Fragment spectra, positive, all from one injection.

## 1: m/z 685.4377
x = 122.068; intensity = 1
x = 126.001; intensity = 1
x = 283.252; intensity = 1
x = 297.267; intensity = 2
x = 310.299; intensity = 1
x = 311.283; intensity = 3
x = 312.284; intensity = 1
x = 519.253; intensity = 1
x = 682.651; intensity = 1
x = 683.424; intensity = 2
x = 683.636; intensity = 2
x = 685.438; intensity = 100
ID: The ion is C42H63NaO4P+. This ion alone may not settle the call. Eluted at 494 s.

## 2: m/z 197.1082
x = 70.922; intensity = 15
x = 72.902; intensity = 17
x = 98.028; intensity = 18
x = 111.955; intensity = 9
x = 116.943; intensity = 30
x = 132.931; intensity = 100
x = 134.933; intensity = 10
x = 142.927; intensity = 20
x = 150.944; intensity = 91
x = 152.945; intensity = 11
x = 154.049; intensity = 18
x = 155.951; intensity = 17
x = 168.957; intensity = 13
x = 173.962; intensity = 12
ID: No annotation. Eluted at 566 s.

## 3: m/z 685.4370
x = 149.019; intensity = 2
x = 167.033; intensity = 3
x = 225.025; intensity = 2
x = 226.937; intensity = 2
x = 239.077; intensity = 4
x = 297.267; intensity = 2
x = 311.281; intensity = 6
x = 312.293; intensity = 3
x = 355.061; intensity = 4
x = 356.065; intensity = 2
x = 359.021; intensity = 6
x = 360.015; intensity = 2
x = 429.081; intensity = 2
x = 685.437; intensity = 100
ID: Best ion formula, uncertain: C42H63NaO4P+. This ion alone may not settle the call. Eluted at 529 s.

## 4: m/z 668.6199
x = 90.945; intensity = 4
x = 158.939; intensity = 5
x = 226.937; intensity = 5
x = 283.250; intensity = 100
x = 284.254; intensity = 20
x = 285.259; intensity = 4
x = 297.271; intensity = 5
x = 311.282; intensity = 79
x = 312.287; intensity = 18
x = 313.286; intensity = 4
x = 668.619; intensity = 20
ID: Candidate ion formulas, none certain: C41H82NO5+ (47% of fragment height). The first would be C41H78O5 as [M+NH4]+. Eluted at 529 s.

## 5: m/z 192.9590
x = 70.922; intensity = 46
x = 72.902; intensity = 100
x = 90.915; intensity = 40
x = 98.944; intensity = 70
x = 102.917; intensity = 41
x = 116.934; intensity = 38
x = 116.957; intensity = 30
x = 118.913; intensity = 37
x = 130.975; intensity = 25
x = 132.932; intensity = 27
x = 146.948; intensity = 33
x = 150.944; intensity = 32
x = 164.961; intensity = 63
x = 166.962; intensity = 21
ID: Reads as inorganic or metal-containing ion. Confidence 0.80. Eluted at 568 s.

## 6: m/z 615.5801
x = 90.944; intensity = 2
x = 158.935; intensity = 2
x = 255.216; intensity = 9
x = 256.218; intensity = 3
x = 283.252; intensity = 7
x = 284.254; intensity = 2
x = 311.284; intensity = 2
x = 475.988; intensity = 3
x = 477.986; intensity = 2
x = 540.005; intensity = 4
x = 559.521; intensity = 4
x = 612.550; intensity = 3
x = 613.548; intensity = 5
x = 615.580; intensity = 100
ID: Best ion formula, uncertain: C38H76N2NaO2+. A better scan would help confirm this. Eluted at 530 s.

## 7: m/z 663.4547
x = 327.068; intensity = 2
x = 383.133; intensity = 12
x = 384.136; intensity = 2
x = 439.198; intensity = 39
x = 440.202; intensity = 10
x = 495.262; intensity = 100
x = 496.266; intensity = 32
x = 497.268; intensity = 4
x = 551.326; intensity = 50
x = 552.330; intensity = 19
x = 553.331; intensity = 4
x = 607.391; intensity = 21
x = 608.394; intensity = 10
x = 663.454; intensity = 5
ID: The ion is C42H64O4P+. A better scan would help confirm this. Eluted at 502 s.

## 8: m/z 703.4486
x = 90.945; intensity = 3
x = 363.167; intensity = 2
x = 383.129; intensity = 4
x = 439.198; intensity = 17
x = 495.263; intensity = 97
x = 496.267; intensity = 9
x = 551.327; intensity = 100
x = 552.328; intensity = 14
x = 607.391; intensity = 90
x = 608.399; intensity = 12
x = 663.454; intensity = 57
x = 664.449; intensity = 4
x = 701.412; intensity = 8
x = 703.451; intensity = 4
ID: Best ion formula, uncertain: C42H65NaO5P+. Confidence 0.87. Eluted at 509 s.
Assigned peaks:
703.451: C42H65NaO5P+ precursor
663.454: C42H64O4P+ loss of HNaO
608.399: C38H57O4P+•
495.263: C28H41NaO4P+

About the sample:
Study organism: Skin microbe isolates
Instrument: impact HD
Preparation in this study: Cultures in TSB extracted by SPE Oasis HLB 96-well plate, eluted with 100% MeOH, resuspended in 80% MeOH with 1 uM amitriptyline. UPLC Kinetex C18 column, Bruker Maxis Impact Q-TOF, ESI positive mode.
Extract: SPE HLB, 100% MeOH elution
Material: culture extract of skin isolate
Setting: human skin isolate
Medium: TSB
Dataset: Human Skin Microbiome Isolates
